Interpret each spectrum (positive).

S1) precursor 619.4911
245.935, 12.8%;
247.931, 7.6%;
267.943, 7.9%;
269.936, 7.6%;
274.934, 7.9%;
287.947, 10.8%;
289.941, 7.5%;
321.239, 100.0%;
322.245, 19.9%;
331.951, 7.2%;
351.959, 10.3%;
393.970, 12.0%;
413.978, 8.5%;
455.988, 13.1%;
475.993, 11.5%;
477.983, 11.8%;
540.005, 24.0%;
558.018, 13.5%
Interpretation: Ion formula probably C36H68NaO6+. It comes off at 404 s.

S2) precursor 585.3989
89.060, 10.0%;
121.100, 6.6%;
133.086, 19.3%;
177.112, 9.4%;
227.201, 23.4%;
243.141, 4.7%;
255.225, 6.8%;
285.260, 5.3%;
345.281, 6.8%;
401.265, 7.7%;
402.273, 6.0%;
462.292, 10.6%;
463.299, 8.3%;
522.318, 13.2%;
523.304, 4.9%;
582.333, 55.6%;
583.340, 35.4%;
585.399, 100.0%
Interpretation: Ion formula probably C32H57O9+. It comes off at 405 s.

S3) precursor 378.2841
119.080, 5.8%;
165.166, 5.2%;
200.135, 4.9%;
227.201, 15.6% [C14H27O2+ loss of C5H13NO4];
228.200, 5.4%;
255.230, 100.0% [C16H31O2+ loss of C3H9NO4];
256.237, 30.6%;
358.218, 5.4%;
361.291, 8.9%;
361.732, 5.8%
Interpretation: C19H40NO6+; most likely C19H36O6 as [M+NH4]+. No structure assigned. A better scan would help confirm this. It comes off at 424 s.
Candidates for C19H36O6 [M+NH4]+, with the chance of each: 3-[2-(2-dodecanoyloxyethoxy)ethoxy]propanoic acid, CCCCCCCCCCCC(=O)OCCOCCOCCC(=O)O, p=0.27; 2-[2-(2-methoxy-2-oxoethoxy)ethoxy]ethyl dodecanoate, CCCCCCCCCCCC(=O)OCCOCCOCC(=O)OC, p=0.11; other, p=0.62

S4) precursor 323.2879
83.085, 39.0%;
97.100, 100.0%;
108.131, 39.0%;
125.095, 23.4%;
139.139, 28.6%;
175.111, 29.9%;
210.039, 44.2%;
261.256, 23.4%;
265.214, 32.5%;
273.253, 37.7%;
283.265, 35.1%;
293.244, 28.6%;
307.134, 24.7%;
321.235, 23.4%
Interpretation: Fragments with one fitting formula: 97.100 C7H13+, 83.085 C6H11+. No formula scored well. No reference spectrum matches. It comes off at 437 s.

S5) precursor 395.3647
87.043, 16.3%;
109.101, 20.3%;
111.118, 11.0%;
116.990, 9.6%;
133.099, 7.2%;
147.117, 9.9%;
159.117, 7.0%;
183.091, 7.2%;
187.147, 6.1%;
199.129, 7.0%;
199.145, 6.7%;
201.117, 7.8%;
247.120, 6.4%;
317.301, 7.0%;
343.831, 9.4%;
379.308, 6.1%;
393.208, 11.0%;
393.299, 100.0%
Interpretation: Ion formula probably C29H47+. A better scan would help confirm this. Much of the strong signal is not assigned to this ion. It comes off at 505 s.

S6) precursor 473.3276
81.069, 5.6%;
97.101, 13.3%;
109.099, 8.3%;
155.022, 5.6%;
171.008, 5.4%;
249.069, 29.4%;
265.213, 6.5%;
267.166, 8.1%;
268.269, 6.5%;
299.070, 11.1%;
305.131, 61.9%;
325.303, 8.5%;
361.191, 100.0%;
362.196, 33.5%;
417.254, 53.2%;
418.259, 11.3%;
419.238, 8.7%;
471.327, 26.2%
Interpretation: Ion formula probably C29H45O5+. A better scan would help confirm this. Much of the strong signal is not assigned to this ion. It comes off at 506 s.

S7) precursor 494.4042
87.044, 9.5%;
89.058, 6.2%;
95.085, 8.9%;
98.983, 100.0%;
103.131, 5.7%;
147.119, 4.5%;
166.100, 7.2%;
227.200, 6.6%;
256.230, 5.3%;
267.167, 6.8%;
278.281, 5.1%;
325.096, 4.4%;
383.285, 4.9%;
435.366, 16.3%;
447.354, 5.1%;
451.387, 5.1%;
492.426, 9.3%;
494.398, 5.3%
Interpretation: Fragments with one fitting formula: 95.085 C7H11+, 87.044 C4H7O2+. No formula scored well. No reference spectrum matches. It comes off at 548 s.

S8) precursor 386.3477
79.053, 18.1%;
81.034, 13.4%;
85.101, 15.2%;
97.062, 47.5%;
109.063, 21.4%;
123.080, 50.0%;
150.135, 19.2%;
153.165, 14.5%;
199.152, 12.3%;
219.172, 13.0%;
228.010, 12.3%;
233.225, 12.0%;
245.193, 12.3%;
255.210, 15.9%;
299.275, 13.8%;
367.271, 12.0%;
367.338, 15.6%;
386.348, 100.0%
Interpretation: Fragments with one fitting formula: 85.101 C6H13+. No formula scored well. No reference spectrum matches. It comes off at 567 s.

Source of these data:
Species: Homo sapiens
Acquired on: maXis impact HD
Method: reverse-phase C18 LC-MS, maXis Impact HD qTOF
Extract: 90% ethanol-water
Material: stool (fecal swab)
Title: American Gut Phase 1 - Metabolomics
